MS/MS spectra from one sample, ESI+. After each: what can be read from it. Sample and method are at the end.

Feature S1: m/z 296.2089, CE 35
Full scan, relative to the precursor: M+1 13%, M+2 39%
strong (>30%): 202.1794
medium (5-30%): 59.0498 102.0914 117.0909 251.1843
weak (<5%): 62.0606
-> By mass alone: 117.0909 C6H13O2+, 102.0914 C5H12NO+. No formula scored well. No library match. Retention time: 4.1 min.

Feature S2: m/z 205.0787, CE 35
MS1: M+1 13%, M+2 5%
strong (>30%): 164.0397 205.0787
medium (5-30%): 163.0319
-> C11H13N2S+; most likely C11H12N2S as [M+H]+. No structure assigned. Retention time: 1.1 min.
Possible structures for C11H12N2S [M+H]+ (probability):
- 1-methyl-2-prop-2-enylsulfanylbenzimidazole, C=CCSc1nc2ccccc2n1C 0.11
- none of these 0.89

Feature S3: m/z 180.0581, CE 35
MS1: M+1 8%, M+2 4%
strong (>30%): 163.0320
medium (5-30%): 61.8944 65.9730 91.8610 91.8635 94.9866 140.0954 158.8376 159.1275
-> Neutral losses: NH3 to 163.0320. C8H10N3S+; most likely C8H9N3S as [M+H]+. No structure assigned. A better scan would help confirm this. Retention time: 1.9 min.

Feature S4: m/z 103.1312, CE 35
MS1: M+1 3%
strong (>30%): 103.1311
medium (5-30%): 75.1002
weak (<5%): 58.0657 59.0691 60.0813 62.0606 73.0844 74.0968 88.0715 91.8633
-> Neutral losses: C2H4 to 75.1002. No formula scored well. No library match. Retention time: 3.6 min.

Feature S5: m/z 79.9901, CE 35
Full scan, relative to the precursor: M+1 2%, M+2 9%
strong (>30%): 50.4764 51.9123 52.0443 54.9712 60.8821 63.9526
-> Reads as inorganic or metal-containing ion. Retention time: 1.5 min.

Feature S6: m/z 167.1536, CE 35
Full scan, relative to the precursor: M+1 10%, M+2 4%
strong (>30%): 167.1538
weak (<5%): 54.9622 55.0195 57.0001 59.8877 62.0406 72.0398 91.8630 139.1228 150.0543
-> Neutral losses: C2H4 to 139.1228. Ion formula C10H19N2+; adduct and structure open. A better scan would help confirm this. Retention time: 1.7 min.

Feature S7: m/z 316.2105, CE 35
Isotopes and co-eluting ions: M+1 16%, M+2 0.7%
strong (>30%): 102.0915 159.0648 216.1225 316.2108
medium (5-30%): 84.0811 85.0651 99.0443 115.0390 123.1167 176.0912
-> Fragments: 216.1225 C10H18NO4+, 176.0912 C7H14NO4+, 159.0648 C7H11O4+, 102.0915 C5H12NO+. Tentatively COC(=O)CCC(=O)OCCN1C(C)(C)CC(O)CC1(C)C (C16H29NO5, [M+H]+). Retention time: 2.1 min.
Possible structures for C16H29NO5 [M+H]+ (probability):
- COC(=O)CCC(=O)OCCN1C(C)(C)CC(O)CC1(C)C 0.63
- C=C(CC(=O)OC)OOCCN1C(C)(C)CC(O)CC1(C)C 0.06
- COC(=O)CCC(=O)OCCN1C(C)(C)CCC(O)C1(C)C 0.03
- none of these 0.28

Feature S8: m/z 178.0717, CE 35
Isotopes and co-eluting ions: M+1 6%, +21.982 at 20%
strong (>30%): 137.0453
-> Ion formula C7H8N5O+; adduct and structure open. A better scan would help confirm this. Retention time: 2.7 min.

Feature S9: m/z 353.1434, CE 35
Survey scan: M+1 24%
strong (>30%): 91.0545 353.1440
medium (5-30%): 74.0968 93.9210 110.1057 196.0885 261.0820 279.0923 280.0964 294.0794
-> Ion formula probably C25H22P+. A better scan would help confirm this. Retention time: 1.9 min.

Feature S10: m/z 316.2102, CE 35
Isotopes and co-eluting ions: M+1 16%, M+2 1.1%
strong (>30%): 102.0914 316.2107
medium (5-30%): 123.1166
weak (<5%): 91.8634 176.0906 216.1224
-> Fragments: 216.1224 C10H18NO4+, 123.1166 C9H15+, 102.0914 C5H12NO+. C16H30NO5+; most likely C16H29NO5 as [M+H]+. No structure assigned. Retention time: 2.9 min.
Possible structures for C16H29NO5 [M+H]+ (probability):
- COC(=O)CCC(=O)OCCN1C(C)(C)CC(O)CC1(C)C 0.11
- CC1(C)CC(OC(=O)CCCC(=O)O)CC(C)(C)N1CCO (in silico) 0.03
- COC(=O)CCC(=O)OC1CC(C)(C)N(CCO)C(C)(C)C1 (in silico) 0.03
- none of these 0.83

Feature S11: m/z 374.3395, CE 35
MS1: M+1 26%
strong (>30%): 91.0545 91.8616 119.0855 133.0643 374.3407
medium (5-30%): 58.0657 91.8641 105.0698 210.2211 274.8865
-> Ion formula probably C25H44NO+. A better scan would help confirm this. Retention time: 2.3 min.

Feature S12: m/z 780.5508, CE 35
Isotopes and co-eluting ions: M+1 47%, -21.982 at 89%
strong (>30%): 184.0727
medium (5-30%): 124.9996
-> Ion formula probably C42H80NNaO8P+. Likely class: Glycerophospholipids. This ion alone may not settle the call. Retention time: 3.3 min.

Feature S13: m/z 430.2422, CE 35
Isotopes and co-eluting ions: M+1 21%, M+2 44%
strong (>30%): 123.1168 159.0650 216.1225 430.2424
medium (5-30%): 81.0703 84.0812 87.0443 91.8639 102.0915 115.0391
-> [M+H]+ of C21H35NO8, probably COC(=O)CCC(=O)OCCN1C(C)(C)CC(OC(=O)CCC(=O)OC)CC1(C)C. Retention time: 1.2 min.
Possible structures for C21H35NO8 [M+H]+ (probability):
- COC(=O)CCC(=O)OCCN1C(C)(C)CC(OC(=O)CCC(=O)OC)CC1(C)C 0.74
- none of these 0.26

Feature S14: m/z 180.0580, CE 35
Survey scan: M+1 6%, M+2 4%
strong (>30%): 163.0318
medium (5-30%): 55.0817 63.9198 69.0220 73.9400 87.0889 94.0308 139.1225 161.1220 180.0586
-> Neutral losses: NH3 to 163.0318. Tentative formulas, best first: C8H10N3S+ 0.71. If right, neutral C8H9N3S, [M+H]+. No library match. Retention time: 2.4 min.

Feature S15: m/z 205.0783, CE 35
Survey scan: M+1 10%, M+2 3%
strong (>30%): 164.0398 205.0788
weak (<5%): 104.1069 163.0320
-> Ion formula C11H13N2S+; adduct and structure open. A better scan would help confirm this. Retention time: 2.5 min.

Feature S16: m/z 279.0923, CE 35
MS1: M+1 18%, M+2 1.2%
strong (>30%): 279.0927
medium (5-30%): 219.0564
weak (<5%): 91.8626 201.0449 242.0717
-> Ion formula C18H16OP+; adduct and structure open. A better scan would help confirm this. Retention time: 2.2 min.

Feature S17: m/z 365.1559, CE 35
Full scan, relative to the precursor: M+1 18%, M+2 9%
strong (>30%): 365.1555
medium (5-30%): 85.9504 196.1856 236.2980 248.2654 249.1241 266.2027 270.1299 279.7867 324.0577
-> Ion formula C14H30KO8+; adduct and structure open. This ion alone may not settle the call. Retention time: 1.4 min.

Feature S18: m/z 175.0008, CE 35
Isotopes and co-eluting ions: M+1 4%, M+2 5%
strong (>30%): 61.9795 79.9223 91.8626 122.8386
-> Reads as inorganic or metal-containing ion. Retention time: 2.7 min.

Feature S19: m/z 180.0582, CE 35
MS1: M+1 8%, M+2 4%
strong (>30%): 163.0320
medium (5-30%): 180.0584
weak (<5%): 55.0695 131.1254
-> Neutral losses: NH3 to 163.0320. C8H10N3S+; most likely C8H9N3S as [M+H]+. No structure assigned. Retention time: 1.1 min.

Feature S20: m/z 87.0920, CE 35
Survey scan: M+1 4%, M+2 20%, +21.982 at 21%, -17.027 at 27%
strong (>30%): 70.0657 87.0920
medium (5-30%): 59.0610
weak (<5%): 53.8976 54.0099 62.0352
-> Neutral losses: NH3 to 70.0657, C2H4 to 59.0610. No formula scored well. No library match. Retention time: 4.4 min.

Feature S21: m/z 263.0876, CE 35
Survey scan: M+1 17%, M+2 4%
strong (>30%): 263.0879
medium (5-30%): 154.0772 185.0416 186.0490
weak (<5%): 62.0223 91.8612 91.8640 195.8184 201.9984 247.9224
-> Neutral losses: C6H6 to 185.0416. Tentative formulas, best first: C18H15S+ 0.59. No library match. Retention time: 0.8 min.

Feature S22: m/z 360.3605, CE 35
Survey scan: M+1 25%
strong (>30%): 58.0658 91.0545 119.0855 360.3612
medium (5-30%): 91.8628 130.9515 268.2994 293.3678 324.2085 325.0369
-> By mass alone: 119.0855 C9H11+, 91.0545 C7H7+. Possible markers: 91.0545 (benzyl or tropylium). No formula scored well. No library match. Retention time: 0.6 min.

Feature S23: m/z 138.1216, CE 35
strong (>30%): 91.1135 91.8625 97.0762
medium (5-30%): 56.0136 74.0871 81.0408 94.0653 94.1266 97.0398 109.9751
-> No formula scored well. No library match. The spectrum may be mixed. Retention time: 4.1 min.

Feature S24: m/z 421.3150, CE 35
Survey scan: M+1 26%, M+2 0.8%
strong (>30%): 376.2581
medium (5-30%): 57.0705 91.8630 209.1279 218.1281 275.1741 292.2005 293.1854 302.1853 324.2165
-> Neutral losses: C2H7N to 376.2581. Fragment formulas: 376.2581 C21H34N3O3+, 209.1279 C11H17N2O2+, 57.0705 C4H9+. Ion formula probably C23H41N4O3+. Retention time: 0.8 min.

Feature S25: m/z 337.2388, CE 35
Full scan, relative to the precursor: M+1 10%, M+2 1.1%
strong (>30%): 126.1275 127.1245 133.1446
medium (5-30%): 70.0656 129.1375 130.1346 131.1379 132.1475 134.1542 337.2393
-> By mass alone: 133.1446 C5H17N4+, 126.1275 C8H16N+. No formula scored well. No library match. Retention time: 2.2 min.

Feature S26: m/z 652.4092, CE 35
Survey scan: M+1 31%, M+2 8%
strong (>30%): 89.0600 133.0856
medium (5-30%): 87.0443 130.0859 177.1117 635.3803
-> Fragment formulas: 133.0856 C6H13O3+, 89.0600 C4H9O2+, 87.0443 C4H7O2+. [M+NH4]+ of C28H58O15, probably HO-PEG14-OH, OCCOCCOCCOCCOCCOCCOCCOCCOCCOCCOCCOCCOCCOCCO. Likely class: Organooxygen compounds. Retention time: 2.0 min.
Possible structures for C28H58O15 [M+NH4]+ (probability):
- HO-PEG14-OH, OCCOCCOCCOCCOCCOCCOCCOCCOCCOCCOCCOCCOCCOCCO 0.84
- none of these 0.16

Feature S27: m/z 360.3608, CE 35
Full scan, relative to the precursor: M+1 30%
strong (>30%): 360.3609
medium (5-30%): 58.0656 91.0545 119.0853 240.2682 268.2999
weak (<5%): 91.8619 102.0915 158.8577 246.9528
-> By mass alone: 119.0853 C9H11+, 102.0915 C5H12NO+, 91.0545 C7H7+. Possible markers: 91.0545 (benzyl or tropylium). No formula scored well. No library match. Retention time: 3.2 min.

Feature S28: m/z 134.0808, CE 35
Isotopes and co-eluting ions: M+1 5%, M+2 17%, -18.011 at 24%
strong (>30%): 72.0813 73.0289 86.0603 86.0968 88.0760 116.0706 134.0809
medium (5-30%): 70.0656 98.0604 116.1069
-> Neutral losses: H2O to 116.0706, CH2O2 to 88.0760, CH2O2 + H2O to 70.0656. Peaks explained: 116.0706 C5H10NO2+, 88.0760 C4H10NO+, 73.0289 C3H5O2+, 72.0813 C4H10N+. C5H12NO3+; most likely C5H11NO3 as [M+H]+. No structure assigned. Likely class: Carboxylic acids and derivatives. Retention time: 4.4 min.
Possible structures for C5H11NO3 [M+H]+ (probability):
- N-Lactoyl ethanolamine, CC(O)C(=O)NCCO 0.06
- N,N-Bis(2-hydroxyethyl)formamide, O=CN(CCO)CCO 0.04
- none of these 0.90

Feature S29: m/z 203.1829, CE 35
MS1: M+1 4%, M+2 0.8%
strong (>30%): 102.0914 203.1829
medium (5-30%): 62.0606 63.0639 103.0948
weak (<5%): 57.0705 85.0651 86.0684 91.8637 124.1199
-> No formula scored well. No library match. Retention time: 4.0 min.

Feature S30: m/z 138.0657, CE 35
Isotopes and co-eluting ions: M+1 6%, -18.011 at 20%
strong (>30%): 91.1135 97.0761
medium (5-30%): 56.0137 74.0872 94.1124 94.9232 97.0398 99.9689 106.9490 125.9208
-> Ion formula probably C6H8N3O+. The call may need more than this one scan. Some main peaks are unassigned, so the spectrum may be mixed. Retention time: 3.7 min.

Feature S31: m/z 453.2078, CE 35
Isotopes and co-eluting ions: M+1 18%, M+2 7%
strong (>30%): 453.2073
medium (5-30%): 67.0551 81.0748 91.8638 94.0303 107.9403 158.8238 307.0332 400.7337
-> Ion formula C18H38KO10+; adduct and structure open. This ion alone may not settle the call. Some main peaks are unassigned, so the spectrum may be mixed. Retention time: 1.5 min.

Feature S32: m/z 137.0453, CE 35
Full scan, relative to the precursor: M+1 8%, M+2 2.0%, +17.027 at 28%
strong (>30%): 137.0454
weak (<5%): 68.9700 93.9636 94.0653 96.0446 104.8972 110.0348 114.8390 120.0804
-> Neutral losses: HCN to 110.0348. Ion formula probably C5H5N4O+. The call may need more than this one scan. Retention time: 4.4 min.

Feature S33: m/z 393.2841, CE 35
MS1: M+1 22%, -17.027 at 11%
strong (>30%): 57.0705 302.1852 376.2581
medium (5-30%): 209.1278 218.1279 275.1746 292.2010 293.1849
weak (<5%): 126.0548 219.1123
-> Neutral losses: NH3 to 376.2581. Fragments: 376.2581 C21H34N3O3+, 292.2010 C16H26N3O2+, 209.1278 C11H17N2O2+, 57.0705 C4H9+. Tentatively CC(C)(C)C(=O)Nc1cc(NC(=O)C(C)(C)C)cc(NC(=O)C(C)(C)C)c1 (C21H33N3O3, [M+NH4]+). Likely class: Benzene and substituted derivatives. Retention time: 0.9 min.
Possible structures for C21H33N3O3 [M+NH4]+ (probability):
- CC(C)(C)C(=O)Nc1cc(NC(=O)C(C)(C)C)cc(NC(=O)C(C)(C)C)c1 0.58
- none of these 0.42

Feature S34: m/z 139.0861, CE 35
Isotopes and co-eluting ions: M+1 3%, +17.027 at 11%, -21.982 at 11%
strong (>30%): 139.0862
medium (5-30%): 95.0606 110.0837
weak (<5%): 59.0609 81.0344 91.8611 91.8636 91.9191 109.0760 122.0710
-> Neutral losses: CH2O to 109.0760. Peaks explained: 109.0760 C6H9N2+, 95.0606 C5H7N2+, 59.0609 C2H7N2+. Ion formula probably C7H11N2O+. Retention time: 4.4 min.

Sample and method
Instrument: Thermo Q Exactive Orbitrap
Sample metadata: run type: pooled QC; method: HILIC, positive ion mode; chromatography: HILIC; Thermo Accucore Amide HILIC (150 x 2.1mm, 2.6um); sample source: Tectum; material: Eye tissue
Title: Metabolomic analysis of Axon Regeneration in Xenopus laevis Tectum
